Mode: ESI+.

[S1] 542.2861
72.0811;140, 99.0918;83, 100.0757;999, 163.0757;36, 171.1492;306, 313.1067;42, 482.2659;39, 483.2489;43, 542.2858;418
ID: C29H40N3O7+; most likely C29H39N3O7 as [M+H]+. No structure assigned. Retention time: 3.3 min.
Annotated peaks: 72.0811: C4H10N+ | 99.0918: C5H11N2+ | 100.0757: C5H10NO+ | 171.1492: C9H19N2O+ | 313.1067: C18H17O5+ | 483.2489: C27H35N2O6+ (loss of C2H5NO) | 542.2858: precursor

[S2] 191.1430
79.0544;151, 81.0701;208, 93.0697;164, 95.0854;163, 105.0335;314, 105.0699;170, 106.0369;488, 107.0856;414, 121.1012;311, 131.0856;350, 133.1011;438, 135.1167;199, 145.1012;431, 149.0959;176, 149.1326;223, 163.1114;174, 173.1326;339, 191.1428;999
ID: Ion formula C13H19O+; adduct and structure open. Retention time: 3.3 min.
Annotated peaks: 79.0544: C6H7+ | 81.0701: C6H9+ | 93.0697: C7H9+ (loss of C6H10O) | 95.0854: C7H11+ (loss of C6H8O) | 105.0335: C7H5O+ (loss of C6H14) | 105.0699: C8H9+ (loss of C5H10O) | 107.0856: C8H11+ (loss of C5H8O) | 121.1012: C9H13+ (loss of C4H6O) | 131.0856: C10H11+ (loss of C3H8O) | 133.1011: C10H13+ (loss of C3H6O) | 135.1167: C10H15+ (loss of C3H4O) | 145.1012: C11H13+ (loss of C2H6O) | 149.0959: C10H13O+ (loss of C3H6) | 149.1326: C11H17+ (loss of C2H2O) | 163.1114: C11H15O+ (loss of C2H4) | 173.1326: C13H17+ (loss of H2O) | 191.1428: precursor

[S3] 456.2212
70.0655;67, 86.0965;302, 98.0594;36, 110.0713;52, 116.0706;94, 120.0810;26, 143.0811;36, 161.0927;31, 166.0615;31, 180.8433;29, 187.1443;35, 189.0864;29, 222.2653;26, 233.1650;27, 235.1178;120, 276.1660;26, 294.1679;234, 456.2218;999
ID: Mass differences fit C6H10O5 to 294.1679. Low-mass fragments fit 143.0811 C6H11N2O2+, 120.0810 C8H10N+, 116.0706 C5H10NO2+, 110.0713 C5H8N3+, 86.0965 C5H12N+, 70.0655 C4H8N+. Retention time: 3.2 min.

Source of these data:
Source given for the study: environmental samples
Acquired on: Q Exactive
Sample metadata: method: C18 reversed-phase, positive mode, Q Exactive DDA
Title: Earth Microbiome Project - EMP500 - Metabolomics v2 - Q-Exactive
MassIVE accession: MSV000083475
